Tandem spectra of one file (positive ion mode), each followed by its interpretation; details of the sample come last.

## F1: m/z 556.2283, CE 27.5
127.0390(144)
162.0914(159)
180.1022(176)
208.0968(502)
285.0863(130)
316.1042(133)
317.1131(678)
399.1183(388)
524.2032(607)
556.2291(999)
Losses from the precursor: CH4O to 524.2032. Low-mass fragments fit 127.0390 C6H7O3+. Ranked ion formulas (unconfirmed): C28H34N3O9+ (96% of fragment height). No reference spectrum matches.

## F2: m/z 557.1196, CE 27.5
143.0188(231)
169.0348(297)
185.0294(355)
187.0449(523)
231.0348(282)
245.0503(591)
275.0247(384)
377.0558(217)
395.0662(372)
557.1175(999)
Losses from the precursor: C6H10O5 to 395.0662, C6H12O6 to 377.0558. No formula scored well. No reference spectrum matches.

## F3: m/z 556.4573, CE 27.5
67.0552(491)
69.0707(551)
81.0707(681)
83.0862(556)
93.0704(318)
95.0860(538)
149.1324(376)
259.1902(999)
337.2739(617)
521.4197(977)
Ion formula probably C32H62NO6+.
Peak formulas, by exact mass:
  67.0552: C5H7+
  69.0707: C5H9+
  81.0707: C6H9+
  83.0862: C6H11+
  93.0704: C7H9+
  95.0860: C7H11+
  149.1324: C11H17+
  259.1902: C14H27O4+
  337.2739: C21H37O3+
  521.4197: C32H57O5+ (H2O + NH3 lost)

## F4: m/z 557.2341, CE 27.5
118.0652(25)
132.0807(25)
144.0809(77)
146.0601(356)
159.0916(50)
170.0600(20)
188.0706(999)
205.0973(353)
Ranked ion formulas (unconfirmed): C25H37N2O12+ (100% of fragment height). If C25H37N2O12+: fragments: 205.0973 C11H13N2O2+, 188.0706 C11H10NO2+, 159.0916 C10H11N2+, 146.0601 C9H8NO+, 144.0809 C10H10N+. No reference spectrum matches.

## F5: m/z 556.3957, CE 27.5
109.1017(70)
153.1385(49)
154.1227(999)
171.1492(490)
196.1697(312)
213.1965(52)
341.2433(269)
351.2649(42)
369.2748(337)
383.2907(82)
Ion C29H54N3O7+, likely [M+H]+ of C29H53N3O7; structure open.
Peak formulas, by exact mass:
  109.1017: C8H13+
  153.1385: C9H17N2+
  154.1227: C9H16NO+
  171.1492: C9H19N2O+
  196.1697: C12H22NO+
  213.1965: C12H25N2O+
  341.2433: C18H33N2O4+
  351.2649: C20H35N2O3+
  369.2748: C20H37N2O4+
  383.2907: C21H39N2O4+

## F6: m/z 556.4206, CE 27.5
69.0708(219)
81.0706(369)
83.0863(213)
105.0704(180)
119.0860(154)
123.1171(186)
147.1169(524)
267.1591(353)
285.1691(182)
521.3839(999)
Ion formula probably C31H58NO7+.
Peak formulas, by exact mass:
  69.0708: C5H9+
  81.0706: C6H9+
  83.0863: C6H11+
  105.0704: C8H9+
  119.0860: C9H11+
  123.1171: C9H15+
  147.1169: C11H15+
  267.1591: C15H23O4+
  521.3839: C31H53O6+ (H2O + NH3 lost)

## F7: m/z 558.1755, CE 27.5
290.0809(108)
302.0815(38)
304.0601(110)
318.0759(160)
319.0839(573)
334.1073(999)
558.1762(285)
Ranked ion formulas (unconfirmed): C31H28NO9+ (100% of fragment height). If right, neutral C31H27NO9, [M+H]+. If C31H28NO9+: fragment formulas: 334.1073 C20H16NO4+, 318.0759 C19H12NO4+, 304.0601 C18H10NO4+, 290.0809 C18H12NO3+. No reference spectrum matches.

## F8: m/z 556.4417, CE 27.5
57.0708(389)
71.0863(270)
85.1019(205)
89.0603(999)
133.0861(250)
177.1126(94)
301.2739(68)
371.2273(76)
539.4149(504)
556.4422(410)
[M+NH4]+ of C28H58O9; probably Octaethylene glycol monododecyl ether, CCCCCCCCCCCCOCCOCCOCCOCCOCCOCCOCCOCCO or a near isomer. Class: Organooxygen compounds.
Peak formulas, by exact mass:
  57.0708: C4H9+
  71.0863: C5H11+
  85.1019: C6H13+
  89.0603: C4H9O2+
  133.0861: C6H13O3+
  177.1126: C8H17O4+
  301.2739: C18H37O3+
  371.2273: C16H35O9+
  539.4149: C28H59O9+ (NH3 lost)
  556.4422: precursor
Candidates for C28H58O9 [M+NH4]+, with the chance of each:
  73% Octaethylene glycol monododecyl ether, CCCCCCCCCCCCOCCOCCOCCOCCOCCOCCOCCOCCO
  27% other

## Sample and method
Species named by the depositors: Astragalus membranaceus
Acquired on: Q Exactive
Dataset: Reference metabolome of Astragalus membranaceus, several tissues, redundant spectra removed
